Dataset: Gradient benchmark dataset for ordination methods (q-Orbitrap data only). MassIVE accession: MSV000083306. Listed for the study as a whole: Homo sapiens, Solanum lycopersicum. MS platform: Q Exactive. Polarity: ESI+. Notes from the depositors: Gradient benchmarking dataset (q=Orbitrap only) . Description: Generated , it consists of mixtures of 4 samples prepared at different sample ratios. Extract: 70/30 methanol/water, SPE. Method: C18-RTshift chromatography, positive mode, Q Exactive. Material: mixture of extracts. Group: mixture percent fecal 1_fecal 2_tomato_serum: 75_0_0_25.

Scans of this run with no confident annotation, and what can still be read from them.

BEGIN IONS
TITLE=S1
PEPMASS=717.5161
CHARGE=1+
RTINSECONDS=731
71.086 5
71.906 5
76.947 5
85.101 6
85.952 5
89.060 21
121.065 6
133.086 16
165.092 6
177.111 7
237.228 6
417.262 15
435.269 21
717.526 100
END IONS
Low-mass fragments fit 121.065 C8H9O+, 89.060 C4H9O2+, 85.101 C6H13+, 71.086 C5H11+. Possible markers: 89.060 (polyethylene glycol unit). Candidate ion formulas, none certain: C38H74N2O8P+ 0.21. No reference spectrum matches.

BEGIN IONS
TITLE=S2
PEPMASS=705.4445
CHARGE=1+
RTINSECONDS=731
79.054 6 C6H7+
81.070 11 C6H9+
83.086 10 C6H11+
93.070 9 C7H9+
93.863 7
95.086 9 C7H11+
112.094 6
134.982 49 CH5NaO4P+
575.498 14
576.506 14
593.453 100
705.440 28 C38H67NaO8P+ precursor
END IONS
C38H67NaO8P+; most likely C38H67O8P as [M+Na]+. No structure assigned. Class: Glycerophospholipids.
Possible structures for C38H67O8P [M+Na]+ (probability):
CCC=CCC=CCC=CCCCCCCCC(=O)OC(COC(=O)CCCCCCCC=CCCCCCC)COP(=O)(O)OC, p=0.23
CCC=CCC=CCC=CCC=CCCC(=O)OC(COC(=O)CCCCCCCCCCCCCCCCC)COP(=O)(O)OC, p=0.15
CCC=CCC=CCC=CCCCCCCCCCC(=O)OC(COC(=O)CCCCCCCC=CCCCC)COP(=O)(O)OC, p=0.10
CCCCC=CCC=CCCCCCCCC(=O)OCC(COP(=O)(O)OC)OC(=O)CCCCCCCC=CCC=CCCCC, p=0.05
something else, p=0.47

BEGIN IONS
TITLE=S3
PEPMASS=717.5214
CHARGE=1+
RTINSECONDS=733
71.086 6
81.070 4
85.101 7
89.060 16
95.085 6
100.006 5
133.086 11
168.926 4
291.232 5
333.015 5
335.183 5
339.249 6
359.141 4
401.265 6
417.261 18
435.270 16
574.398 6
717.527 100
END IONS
Low-mass fragments fit 95.085 C7H11+, 89.060 C4H9O2+, 85.101 C6H13+, 81.070 C6H9+, 71.086 C5H11+. Possible markers: 89.060 (polyethylene glycol unit). No formula scored well. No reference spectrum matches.

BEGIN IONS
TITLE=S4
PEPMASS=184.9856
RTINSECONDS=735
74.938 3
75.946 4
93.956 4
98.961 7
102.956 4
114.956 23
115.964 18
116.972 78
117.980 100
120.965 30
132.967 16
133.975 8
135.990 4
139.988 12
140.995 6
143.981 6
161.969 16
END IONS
Likely inorganic or metal-containing ion.

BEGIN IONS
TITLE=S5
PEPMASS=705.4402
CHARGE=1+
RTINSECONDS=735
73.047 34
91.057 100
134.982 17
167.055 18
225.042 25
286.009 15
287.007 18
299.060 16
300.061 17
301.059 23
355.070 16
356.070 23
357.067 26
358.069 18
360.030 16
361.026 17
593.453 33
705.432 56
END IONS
No formula scored well. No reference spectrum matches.

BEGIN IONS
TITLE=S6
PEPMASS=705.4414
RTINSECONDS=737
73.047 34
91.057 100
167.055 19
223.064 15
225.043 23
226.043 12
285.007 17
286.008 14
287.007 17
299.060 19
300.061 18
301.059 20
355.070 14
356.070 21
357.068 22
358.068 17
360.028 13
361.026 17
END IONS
No formula scored well. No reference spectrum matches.

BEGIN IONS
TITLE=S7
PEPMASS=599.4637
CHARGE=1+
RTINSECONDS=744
79.054 3 C6H7+
81.070 15 C6H9+
95.085 12 C7H11+
97.101 4 C7H13+
105.070 4 C8H9+
109.101 3 C8H13+
113.100 3
121.101 4
133.100 4
321.240 11 C18H34NaO3+
599.463 100 C36H64NaO5+ precursor
END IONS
Best ion formula, uncertain: C36H64NaO5+.

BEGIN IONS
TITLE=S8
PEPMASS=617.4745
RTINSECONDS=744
93.070 6 C7H9+
95.085 5 C7H11+
107.086 4 C8H11+
157.155 4
195.099 10 C9H16NaO3+
246.779 4
335.219 27 C18H32NaO4+
337.234 4 C18H34NaO4+
430.507 5
617.477 100 C36H66NaO6+ precursor
END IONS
Best ion formula, uncertain: C36H66NaO6+.

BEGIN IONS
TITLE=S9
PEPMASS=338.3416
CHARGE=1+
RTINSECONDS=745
71.086 9 C5H11+
72.081 10 C4H10N+
81.070 12 C6H9+
83.086 23 C6H11+
95.085 15 C7H11+
97.065 7 C6H9O+
97.101 19 C7H13+
100.075 7 C5H10NO+
107.085 6 C8H11+
109.101 9 C8H13+
111.080 6 C7H11O+
111.117 7 C8H15+
121.101 7
135.117 9
149.132 6 C11H17+ (C11H27NO lost)
303.304 10 C22H39+ (H2O + NH3 lost)
321.315 15 C22H41O+ (NH3 lost)
338.341 100 C22H44NO+ precursor
END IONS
C22H44NO+; most likely C22H43NO as [M+H]+. No structure assigned. Class: Fatty Acyls.

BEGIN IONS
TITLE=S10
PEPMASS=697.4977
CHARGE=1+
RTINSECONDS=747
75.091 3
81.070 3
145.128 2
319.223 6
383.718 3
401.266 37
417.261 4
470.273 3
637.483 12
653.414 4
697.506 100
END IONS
Low-mass fragments fit 81.070 C6H9+, 75.091 C3H11N2+. No formula scored well. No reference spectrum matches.

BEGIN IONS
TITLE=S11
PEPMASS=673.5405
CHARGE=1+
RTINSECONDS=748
81.070 11 C6H9+
95.085 11 C7H11+
107.085 14 C8H11+
109.101 9 C8H13+
145.101 24 C11H13+
147.116 10 C11H15+
149.133 9 C11H17+
185.132 8 C14H17+
199.148 13 C15H19+
201.163 7 C15H21+
215.179 9 C16H23+
227.143 13 C16H19O+
245.153 11 C16H21O2+
309.257 44 C23H33+
319.241 7
337.253 30 C24H33O+
355.263 100 C24H35O2+
373.274 10 C24H37O3+
END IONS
C42H73O6+; most likely C42H72O6 as [M+H]+. No structure assigned. Class: Steroids and steroid derivatives.
Possible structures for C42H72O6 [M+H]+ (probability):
CCCCCCC(O)CCCCCCCCCCC(=O)OC1CCC2(C)C(CCC3C2CC(=O)C2(C)C(C(C)CCC(=O)O)CCC32)C1 (in silico), p=0.09
CCCCCCCCC=CCCCCCCCC(=O)OC1CCC2(C)C(C1)CC(O)C1C2CC(O)C2(C)C(C(C)CCC(=O)O)CCC12, p=0.03
something else, p=0.88

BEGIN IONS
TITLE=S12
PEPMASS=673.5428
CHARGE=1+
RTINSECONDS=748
81.070 8 C6H9+
93.070 8 C7H9+
95.085 10 C7H11+
107.085 8 C8H11+
109.101 9 C8H13+
119.085 8 C9H11+
145.101 22 C11H13+
147.116 12 C11H15+
149.132 12 C11H17+
159.117 8 C12H15+
199.148 10 C15H19+
215.179 9 C16H23+
227.144 10 C16H19O+
245.153 11 C16H21O2+
309.257 44 C23H33+
337.252 28 C24H33O+
355.263 100 C24H35O2+
373.274 10 C24H37O3+
END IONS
C42H73O6+; most likely C42H72O6 as [M+H]+. No structure assigned. Class: Steroids and steroid derivatives.
Possible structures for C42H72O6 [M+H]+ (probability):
CCCCCCC(O)CCCCCCCCCCC(=O)OC1CCC2(C)C(CCC3C2CC(=O)C2(C)C(C(C)CCC(=O)O)CCC32)C1 (in silico), p=0.09
CCCCCCCCC=CCCCCCCCC(=O)OC1CCC2(C)C(C1)CC(O)C1C2CC(O)C2(C)C(C(C)CCC(=O)O)CCC12, p=0.03
something else, p=0.88

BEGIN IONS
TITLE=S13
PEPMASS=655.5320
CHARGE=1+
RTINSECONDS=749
81.070 20 C6H9+
95.085 18 C7H11+
105.070 15 C8H9+
107.085 16 C8H11+
109.101 15 C8H13+
119.085 14 C9H11+
135.116 12
145.101 63 C11H13+
147.116 17 C11H15+
149.132 24 C11H17+
159.116 14 C12H15+
199.148 19 C15H19+
213.163 15 C16H21+
227.143 20 C16H19O+
245.153 17 C16H21O2+
309.257 79 C23H33+
337.252 43 C24H33O+
355.263 100 C24H35O2+
END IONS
C42H71O5+; most likely C42H70O5 as [M+H]+. No structure assigned.
Possible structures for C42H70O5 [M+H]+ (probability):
12-keto lithocholic acid-oleic acid, CCCCCCCCC=CCCCCCCCC(=O)OC1CCC2(C)C(CCC3C2CC(=O)C2(C)C(C(C)CCC(=O)O)CCC32)C1 (in silico), p=0.15
something else, p=0.85

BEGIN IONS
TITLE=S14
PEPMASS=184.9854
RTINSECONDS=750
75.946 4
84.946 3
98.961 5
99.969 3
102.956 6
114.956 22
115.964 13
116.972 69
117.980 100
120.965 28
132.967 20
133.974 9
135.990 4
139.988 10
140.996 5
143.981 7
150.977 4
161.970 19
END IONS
Likely inorganic or metal-containing ion.

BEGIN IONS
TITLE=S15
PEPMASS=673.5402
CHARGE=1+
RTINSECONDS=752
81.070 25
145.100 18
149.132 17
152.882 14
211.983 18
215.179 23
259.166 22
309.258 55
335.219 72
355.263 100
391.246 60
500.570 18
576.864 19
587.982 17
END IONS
The ion is C42H73O6+.

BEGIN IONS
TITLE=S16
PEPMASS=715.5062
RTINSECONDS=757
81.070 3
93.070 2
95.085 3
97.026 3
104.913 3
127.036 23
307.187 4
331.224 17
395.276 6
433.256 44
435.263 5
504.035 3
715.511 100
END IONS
Low-mass fragments fit 95.085 C7H11+, 81.070 C6H9+. No formula scored well. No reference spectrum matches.

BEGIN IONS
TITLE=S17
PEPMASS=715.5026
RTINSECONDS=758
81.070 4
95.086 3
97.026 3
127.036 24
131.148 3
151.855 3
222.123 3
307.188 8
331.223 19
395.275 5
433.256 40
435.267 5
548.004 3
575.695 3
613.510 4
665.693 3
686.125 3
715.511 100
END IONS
Low-mass fragments fit 95.086 C7H11+, 81.070 C6H9+. No formula scored well. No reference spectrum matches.

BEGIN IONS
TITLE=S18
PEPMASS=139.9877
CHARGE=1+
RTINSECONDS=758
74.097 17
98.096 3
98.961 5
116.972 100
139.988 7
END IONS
Likely inorganic or metal-containing ion. A better scan would help confirm this.

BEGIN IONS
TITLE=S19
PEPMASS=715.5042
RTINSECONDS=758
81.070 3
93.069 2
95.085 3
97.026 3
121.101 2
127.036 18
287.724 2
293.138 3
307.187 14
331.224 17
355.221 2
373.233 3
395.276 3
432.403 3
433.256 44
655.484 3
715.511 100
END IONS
Low-mass fragments fit 95.085 C7H11+, 93.069 C7H9+, 81.070 C6H9+. No formula scored well. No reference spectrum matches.

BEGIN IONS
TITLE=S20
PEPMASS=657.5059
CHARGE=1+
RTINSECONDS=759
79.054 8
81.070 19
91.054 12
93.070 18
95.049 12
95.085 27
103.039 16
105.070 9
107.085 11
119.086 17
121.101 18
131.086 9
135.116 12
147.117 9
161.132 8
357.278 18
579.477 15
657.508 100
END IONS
Low-mass fragments fit 161.132 C12H17+, 147.117 C11H15+, 131.086 C10H11+, 119.086 C9H11+, 107.085 C8H11+, 105.070 C8H9+, 103.039 C4H7O3+, 95.085 C7H11+, 95.049 C6H7O+, 93.070 C7H9+, 91.054 C7H7+, 81.070 C6H9+, 79.054 C6H7+. Possible markers: 91.054 (benzyl or tropylium). Candidate ion formulas, none certain: C39H70NaO6+ 0.17. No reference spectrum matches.

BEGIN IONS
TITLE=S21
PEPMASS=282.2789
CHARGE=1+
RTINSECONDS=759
71.086 16 C5H11+
81.070 22 C6H9+
83.086 44 C6H11+ (C12H25NO lost)
93.070 17 C7H9+ (C11H27NO lost)
95.085 35 C7H11+ (C11H25NO lost)
97.065 13 C6H9O+ (C12H27N lost)
97.101 35 C7H13+ (C11H23NO lost)
100.076 15 C5H10NO+ (C13H26 lost)
107.085 16 C8H11+ (C10H25NO lost)
109.101 21 C8H13+ (C10H23NO lost)
111.117 13 C8H15+ (C10H21NO lost)
114.091 12 C6H12NO+ (C12H24 lost)
121.101 17
135.117 21
163.148 14
247.241 27 C18H31+ (H2O + NH3 lost)
265.253 23 C18H33O+ (NH3 lost)
282.278 100 C18H36NO+ precursor
END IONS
Tentatively the lipid FA 18:1 amide (C18H35NO, [M+H]+).

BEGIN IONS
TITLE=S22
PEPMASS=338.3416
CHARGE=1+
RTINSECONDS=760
71.086 27 C5H11+
81.070 37 C6H9+
83.086 58 C6H11+
85.101 16 C6H13+
93.070 19 C7H9+
95.085 40 C7H11+
97.065 17 C6H9O+
97.101 56 C7H13+
100.076 16 C5H10NO+
109.101 21 C8H13+
111.080 14 C7H11O+
111.117 27 C8H15+
121.101 26
135.117 25
149.133 15 C11H17+ (C11H27NO lost)
303.305 29 C22H39+ (H2O + NH3 lost)
321.314 37 C22H41O+ (NH3 lost)
338.341 100 C22H44NO+ precursor
END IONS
C22H44NO+; most likely C22H43NO as [M+H]+. No structure assigned. Class: Fatty Acyls.

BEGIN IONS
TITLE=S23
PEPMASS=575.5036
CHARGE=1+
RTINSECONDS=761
71.086 20 C5H11+
79.054 16 C6H7+
81.070 52 C6H9+
83.086 21 C6H11+
85.101 16 C6H13+
91.054 12 C7H7+
93.070 17 C7H9+
95.085 65 C7H11+
97.101 15 C7H13+
107.085 11 C8H11+
109.101 24 C8H13+
119.085 10 C9H11+
121.101 12
123.116 8
133.101 8
135.116 8
137.059 7 C8H9O2+
575.504 100 C37H67O4+ precursor
END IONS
Best ion formula, uncertain: C37H67O4+. This spectrum alone may not be enough to confirm it.

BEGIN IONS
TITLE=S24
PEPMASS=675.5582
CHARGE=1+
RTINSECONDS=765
81.070 15 C6H9+
95.085 13 C7H11+
105.070 5 C8H9+
107.085 9 C8H11+
109.101 11 C8H13+
121.101 10
133.101 8
135.116 15
147.117 7 C11H15+
149.132 9 C11H17+
161.133 7 C12H17+
211.147 7 C16H19+
215.179 8 C16H23+
221.153 7 C14H21O2+
247.169 7 C16H23O2+
283.263 8 C18H35O2+
339.269 6
357.278 100 C24H37O2+
END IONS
C42H75O6+; most likely C42H74O6 as [M+H]+. No structure assigned.
Possible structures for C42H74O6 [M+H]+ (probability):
CCCCCCC(O)CCCCCCCCCCC(=O)OC1CCC2(C)C(CCC3C2CC(O)C2(C)C(C(C)CCC(=O)O)CCC32)C1 (in silico), p=0.08
CCCCCCC(O)CCCCCCCCCCC(=O)OC1CCC2(C)C(C1)CC(O)C1C2CCC2(C)C(C(C)CCC(=O)O)CCC12 (in silico), p=0.06
something else, p=0.86

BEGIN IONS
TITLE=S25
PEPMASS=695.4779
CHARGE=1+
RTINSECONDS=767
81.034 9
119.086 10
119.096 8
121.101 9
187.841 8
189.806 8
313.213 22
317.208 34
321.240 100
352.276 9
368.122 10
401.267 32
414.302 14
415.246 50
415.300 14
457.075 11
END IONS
Low-mass fragments fit 81.034 C5H5O+. No formula scored well. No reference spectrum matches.
